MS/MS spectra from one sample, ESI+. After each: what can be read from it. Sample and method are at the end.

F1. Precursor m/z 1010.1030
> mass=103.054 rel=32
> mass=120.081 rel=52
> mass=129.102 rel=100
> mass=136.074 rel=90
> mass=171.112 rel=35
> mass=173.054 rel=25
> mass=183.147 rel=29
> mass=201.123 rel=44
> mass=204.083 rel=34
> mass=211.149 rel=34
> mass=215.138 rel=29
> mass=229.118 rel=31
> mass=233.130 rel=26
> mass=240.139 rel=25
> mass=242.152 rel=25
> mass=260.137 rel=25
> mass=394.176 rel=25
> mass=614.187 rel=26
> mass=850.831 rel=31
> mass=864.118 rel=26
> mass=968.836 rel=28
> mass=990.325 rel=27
Fragments with one fitting formula: 173.054 C6H9N2O4+, 120.081 C8H10N+, 103.054 C8H7+. Commonly read as 120.081 (phenylalanine immonium), though other structures fit. Formula: undetermined. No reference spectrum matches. Retention 7.3 min.

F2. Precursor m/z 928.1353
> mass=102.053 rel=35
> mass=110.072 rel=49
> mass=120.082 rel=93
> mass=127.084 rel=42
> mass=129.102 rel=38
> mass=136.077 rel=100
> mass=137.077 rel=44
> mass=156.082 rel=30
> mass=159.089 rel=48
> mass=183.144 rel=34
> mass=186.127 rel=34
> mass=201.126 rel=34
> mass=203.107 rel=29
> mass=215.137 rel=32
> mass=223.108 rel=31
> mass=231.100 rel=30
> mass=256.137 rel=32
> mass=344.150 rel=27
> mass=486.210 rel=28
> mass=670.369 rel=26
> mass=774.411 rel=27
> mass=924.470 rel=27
Formula: undetermined. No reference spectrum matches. Retention 7.4 min.

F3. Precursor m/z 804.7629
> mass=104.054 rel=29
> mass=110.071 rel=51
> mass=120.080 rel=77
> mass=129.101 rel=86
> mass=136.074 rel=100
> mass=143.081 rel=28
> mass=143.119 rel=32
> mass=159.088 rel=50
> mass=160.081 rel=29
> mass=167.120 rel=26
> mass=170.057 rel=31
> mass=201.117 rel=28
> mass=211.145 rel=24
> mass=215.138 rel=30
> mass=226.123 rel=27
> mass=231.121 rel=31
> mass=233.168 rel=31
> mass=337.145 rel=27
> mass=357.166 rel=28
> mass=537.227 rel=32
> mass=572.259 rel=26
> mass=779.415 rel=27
Formula: undetermined. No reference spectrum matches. Retention 7.4 min.

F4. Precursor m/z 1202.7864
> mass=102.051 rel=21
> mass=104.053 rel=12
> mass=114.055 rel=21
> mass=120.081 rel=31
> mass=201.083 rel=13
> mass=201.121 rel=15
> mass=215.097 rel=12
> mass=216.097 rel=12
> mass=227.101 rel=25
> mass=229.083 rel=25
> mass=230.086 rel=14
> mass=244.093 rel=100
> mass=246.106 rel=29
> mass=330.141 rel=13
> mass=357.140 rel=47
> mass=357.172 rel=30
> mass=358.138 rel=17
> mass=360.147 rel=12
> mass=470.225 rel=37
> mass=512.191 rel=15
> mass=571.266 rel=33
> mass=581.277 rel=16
Fragments with one fitting formula: 120.081 C8H10N+, 114.055 C5H8NO2+. Commonly read as 120.081 (phenylalanine immonium), though other structures fit. Formula: undetermined. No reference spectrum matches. Retention 7.0 min.

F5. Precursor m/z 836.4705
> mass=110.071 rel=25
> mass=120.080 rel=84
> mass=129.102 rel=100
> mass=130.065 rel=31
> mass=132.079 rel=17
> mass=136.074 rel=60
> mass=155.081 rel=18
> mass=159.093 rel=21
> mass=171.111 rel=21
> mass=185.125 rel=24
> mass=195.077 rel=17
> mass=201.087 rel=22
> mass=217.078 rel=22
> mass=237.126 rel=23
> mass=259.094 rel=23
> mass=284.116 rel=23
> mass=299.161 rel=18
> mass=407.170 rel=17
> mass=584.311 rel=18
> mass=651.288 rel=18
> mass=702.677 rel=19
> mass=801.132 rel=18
Fragments with one fitting formula: 130.065 C9H8N+, 120.080 C8H10N+. Commonly read as 130.065 (indole methylene), 120.080 (phenylalanine immonium), though other structures fit. Formula: undetermined. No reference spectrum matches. Retention 7.4 min.

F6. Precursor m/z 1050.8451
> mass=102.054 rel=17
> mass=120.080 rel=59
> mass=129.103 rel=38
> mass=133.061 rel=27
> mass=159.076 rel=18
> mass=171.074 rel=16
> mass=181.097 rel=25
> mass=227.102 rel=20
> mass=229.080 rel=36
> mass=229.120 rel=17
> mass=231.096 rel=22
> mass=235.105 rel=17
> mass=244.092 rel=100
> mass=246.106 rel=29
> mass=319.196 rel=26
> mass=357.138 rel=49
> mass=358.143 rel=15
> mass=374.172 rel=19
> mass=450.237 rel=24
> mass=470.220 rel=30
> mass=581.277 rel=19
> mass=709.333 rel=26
Fragments with one fitting formula: 120.080 C8H10N+, 102.054 C4H8NO2+. Commonly read as 120.080 (phenylalanine immonium), though other structures fit. Formula: undetermined. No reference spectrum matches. Retention 7.0 min.

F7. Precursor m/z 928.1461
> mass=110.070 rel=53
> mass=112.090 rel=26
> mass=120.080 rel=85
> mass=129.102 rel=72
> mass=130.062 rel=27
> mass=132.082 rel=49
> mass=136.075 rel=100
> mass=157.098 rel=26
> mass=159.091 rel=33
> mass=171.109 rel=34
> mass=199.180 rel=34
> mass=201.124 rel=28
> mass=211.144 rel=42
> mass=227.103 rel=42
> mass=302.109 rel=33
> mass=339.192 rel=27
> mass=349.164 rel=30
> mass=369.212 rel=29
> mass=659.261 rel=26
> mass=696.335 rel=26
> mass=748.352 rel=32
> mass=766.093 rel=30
Losses from the precursor: C6H10O5 to 766.093. Fragments with one fitting formula: 120.080 C8H10N+. Commonly read as 120.080 (phenylalanine immonium), though other structures fit. Formula: undetermined. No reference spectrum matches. Retention 7.3 min.

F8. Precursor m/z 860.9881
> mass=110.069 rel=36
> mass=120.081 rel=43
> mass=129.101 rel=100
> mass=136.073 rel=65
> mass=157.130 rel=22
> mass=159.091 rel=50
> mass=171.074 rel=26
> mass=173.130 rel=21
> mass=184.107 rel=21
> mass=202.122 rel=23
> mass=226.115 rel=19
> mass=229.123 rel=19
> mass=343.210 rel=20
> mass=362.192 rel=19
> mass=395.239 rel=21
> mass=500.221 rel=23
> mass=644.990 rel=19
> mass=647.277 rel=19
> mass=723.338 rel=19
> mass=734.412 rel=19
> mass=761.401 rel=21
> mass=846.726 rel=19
Fragments with one fitting formula: 159.091 C10H11N2+, 120.081 C8H10N+. Commonly read as 159.091 (tryptophan immonium), 120.081 (phenylalanine immonium), though other structures fit. Formula: undetermined. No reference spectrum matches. Retention 7.2 min.

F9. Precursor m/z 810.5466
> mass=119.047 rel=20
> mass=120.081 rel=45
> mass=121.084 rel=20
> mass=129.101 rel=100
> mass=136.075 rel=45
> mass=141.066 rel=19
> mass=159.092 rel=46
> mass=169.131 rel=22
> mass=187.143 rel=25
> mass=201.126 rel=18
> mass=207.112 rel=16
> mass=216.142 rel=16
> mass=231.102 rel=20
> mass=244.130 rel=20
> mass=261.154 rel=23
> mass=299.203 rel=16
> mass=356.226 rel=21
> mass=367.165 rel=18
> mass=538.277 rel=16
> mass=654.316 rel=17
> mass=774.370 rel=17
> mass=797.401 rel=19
Fragments with one fitting formula: 120.081 C8H10N+. Commonly read as 120.081 (phenylalanine immonium), though other structures fit. Formula: undetermined. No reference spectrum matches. Retention 7.0 min.

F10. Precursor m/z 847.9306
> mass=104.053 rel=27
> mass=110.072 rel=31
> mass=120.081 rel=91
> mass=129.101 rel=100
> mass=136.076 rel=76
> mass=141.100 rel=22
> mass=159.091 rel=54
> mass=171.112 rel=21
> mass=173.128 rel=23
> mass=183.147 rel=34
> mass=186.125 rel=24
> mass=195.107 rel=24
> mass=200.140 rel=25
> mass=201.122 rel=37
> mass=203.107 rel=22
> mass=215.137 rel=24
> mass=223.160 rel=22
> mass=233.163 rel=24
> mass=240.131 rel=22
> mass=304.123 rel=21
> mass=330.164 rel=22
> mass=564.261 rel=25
Fragments with one fitting formula: 159.091 C10H11N2+, 120.081 C8H10N+. Commonly read as 159.091 (tryptophan immonium), 120.081 (phenylalanine immonium), though other structures fit. Formula: undetermined. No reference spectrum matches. Retention 7.2 min.

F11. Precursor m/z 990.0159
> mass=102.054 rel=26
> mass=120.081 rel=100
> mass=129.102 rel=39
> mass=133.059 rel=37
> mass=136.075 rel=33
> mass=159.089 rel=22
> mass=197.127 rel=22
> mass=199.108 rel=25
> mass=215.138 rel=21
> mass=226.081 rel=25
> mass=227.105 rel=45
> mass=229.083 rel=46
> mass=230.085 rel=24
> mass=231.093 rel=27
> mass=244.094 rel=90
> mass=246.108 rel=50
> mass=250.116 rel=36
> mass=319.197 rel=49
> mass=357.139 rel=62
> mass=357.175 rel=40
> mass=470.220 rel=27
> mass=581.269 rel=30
Fragments with one fitting formula: 120.081 C8H10N+, 102.054 C4H8NO2+. Commonly read as 120.081 (phenylalanine immonium), though other structures fit. Formula: undetermined. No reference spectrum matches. Retention 7.0 min.

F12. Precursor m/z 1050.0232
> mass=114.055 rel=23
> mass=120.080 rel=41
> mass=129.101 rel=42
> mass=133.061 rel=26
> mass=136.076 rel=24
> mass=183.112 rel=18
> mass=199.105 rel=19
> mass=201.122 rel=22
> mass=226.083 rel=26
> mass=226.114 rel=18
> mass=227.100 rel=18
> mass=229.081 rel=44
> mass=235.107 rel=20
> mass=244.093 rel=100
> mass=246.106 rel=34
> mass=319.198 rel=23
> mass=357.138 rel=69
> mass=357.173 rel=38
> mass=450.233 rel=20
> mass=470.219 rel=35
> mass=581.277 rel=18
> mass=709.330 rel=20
Fragments with one fitting formula: 120.080 C8H10N+, 114.055 C5H8NO2+. Commonly read as 120.080 (phenylalanine immonium), though other structures fit. Formula: undetermined. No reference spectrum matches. Retention 6.9 min.

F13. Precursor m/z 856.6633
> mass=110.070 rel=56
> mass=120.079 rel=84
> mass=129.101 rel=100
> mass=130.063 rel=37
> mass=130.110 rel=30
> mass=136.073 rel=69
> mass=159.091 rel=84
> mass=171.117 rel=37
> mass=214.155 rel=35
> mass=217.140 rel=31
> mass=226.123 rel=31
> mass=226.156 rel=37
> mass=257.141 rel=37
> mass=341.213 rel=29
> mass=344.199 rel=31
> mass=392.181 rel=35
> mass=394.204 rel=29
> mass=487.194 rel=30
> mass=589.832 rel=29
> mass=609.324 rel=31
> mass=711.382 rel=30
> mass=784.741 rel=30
Fragments with one fitting formula: 171.117 C13H15+. Formula: undetermined. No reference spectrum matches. Retention 7.3 min.

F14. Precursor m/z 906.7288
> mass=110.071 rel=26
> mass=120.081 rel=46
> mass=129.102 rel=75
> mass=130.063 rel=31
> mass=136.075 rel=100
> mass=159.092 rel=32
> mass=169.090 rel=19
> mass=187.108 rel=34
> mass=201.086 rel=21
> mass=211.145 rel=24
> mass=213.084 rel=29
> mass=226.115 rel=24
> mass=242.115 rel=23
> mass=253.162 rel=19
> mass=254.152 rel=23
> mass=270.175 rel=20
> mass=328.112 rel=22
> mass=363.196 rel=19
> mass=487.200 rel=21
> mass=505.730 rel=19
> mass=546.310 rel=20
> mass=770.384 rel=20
Fragments with one fitting formula: 120.081 C8H10N+. Commonly read as 120.081 (phenylalanine immonium), though other structures fit. Formula: undetermined. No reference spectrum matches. Retention 7.2 min.

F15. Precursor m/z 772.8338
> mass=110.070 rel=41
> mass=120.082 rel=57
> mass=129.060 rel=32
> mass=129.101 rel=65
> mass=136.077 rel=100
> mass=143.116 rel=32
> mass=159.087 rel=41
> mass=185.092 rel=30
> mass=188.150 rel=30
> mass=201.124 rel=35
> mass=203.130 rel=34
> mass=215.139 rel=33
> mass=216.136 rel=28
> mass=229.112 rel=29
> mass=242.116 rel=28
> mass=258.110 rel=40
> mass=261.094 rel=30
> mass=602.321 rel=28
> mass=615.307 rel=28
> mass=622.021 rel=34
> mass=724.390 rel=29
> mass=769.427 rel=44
Formula: undetermined. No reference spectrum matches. Retention 7.5 min.

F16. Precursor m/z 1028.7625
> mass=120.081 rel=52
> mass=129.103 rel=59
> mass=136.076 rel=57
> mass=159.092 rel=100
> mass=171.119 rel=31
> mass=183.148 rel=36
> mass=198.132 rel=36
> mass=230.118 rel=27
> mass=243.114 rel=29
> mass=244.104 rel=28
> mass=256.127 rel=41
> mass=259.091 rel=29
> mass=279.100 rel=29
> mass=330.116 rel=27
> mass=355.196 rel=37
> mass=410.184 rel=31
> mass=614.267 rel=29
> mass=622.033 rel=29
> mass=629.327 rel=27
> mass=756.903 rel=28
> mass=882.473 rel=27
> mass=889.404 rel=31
Fragments with one fitting formula: 120.081 C8H10N+. Commonly read as 120.081 (phenylalanine immonium), though other structures fit. Formula: undetermined. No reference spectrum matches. Retention 7.2 min.

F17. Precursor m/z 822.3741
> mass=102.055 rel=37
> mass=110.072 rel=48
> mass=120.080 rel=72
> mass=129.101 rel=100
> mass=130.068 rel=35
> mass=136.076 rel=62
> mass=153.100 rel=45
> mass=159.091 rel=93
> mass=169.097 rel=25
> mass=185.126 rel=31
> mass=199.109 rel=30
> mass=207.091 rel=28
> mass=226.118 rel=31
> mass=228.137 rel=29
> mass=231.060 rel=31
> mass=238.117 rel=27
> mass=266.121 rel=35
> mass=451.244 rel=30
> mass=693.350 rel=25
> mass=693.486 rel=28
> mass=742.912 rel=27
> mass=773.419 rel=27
Fragments with one fitting formula: 120.080 C8H10N+, 102.055 C4H8NO2+. Commonly read as 120.080 (phenylalanine immonium), though other structures fit. Formula: undetermined. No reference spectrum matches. Retention 7.4 min.

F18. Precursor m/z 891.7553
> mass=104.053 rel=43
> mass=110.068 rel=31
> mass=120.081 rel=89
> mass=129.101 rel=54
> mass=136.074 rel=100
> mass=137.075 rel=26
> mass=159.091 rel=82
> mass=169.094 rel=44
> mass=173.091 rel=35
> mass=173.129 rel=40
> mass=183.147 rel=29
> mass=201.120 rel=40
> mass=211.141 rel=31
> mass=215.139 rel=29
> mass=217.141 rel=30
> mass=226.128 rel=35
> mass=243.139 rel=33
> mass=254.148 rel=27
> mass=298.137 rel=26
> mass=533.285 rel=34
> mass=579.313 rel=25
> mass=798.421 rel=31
Fragments with one fitting formula: 120.081 C8H10N+. Commonly read as 120.081 (phenylalanine immonium), though other structures fit. Formula: undetermined. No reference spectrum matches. Retention 7.5 min.

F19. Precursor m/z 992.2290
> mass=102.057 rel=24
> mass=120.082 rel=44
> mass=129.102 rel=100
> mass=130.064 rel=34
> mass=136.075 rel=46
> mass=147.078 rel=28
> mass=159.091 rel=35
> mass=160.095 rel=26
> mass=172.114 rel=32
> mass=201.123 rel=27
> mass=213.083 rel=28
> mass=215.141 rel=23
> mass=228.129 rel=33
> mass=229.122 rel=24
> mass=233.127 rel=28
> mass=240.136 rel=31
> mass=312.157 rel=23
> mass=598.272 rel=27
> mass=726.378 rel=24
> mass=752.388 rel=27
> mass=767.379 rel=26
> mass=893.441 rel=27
Fragments with one fitting formula: 159.091 C10H11N2+. Commonly read as 159.091 (tryptophan immonium), though other structures fit. Formula: undetermined. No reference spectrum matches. Retention 7.2 min.

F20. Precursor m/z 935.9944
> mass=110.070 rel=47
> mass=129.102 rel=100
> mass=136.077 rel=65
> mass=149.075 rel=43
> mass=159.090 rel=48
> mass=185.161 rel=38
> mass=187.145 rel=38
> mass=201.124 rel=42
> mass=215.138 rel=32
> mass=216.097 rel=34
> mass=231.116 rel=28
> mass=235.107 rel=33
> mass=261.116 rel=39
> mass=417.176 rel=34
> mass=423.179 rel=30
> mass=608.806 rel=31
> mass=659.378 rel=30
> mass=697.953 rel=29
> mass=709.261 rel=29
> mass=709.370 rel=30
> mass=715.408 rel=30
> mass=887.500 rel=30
Formula: undetermined. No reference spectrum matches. Retention 7.3 min.

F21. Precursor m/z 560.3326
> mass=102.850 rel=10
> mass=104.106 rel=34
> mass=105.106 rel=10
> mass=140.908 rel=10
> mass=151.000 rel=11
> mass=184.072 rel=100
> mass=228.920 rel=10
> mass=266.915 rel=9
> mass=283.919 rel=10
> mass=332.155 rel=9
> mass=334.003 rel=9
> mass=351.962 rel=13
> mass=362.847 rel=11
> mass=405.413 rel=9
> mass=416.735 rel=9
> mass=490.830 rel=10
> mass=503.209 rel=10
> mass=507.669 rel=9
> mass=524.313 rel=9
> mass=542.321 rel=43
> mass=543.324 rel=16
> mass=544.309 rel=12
Losses from the precursor: H2O to 542.321. Tentative composition C28H51NO8P+. Likely class: Glycerophospholipids. Retention 7.4 min.

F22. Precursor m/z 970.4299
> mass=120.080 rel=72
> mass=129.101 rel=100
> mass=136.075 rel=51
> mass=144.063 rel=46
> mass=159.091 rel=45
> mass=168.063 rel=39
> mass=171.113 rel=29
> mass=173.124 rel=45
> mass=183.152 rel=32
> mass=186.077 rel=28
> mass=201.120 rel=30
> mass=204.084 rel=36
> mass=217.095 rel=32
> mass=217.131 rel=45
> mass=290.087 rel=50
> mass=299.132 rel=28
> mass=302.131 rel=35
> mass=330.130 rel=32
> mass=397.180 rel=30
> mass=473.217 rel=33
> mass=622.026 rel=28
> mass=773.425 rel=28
Fragments with one fitting formula: 120.080 C8H10N+. Commonly read as 120.080 (phenylalanine immonium), though other structures fit. Formula: undetermined. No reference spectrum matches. Retention 7.5 min.

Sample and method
Source: Mus musculus
Acquired on: maXis
Preparation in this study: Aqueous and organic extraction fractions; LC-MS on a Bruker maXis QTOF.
Sample: extract: aqueous
Title: Mouse dataset
Repository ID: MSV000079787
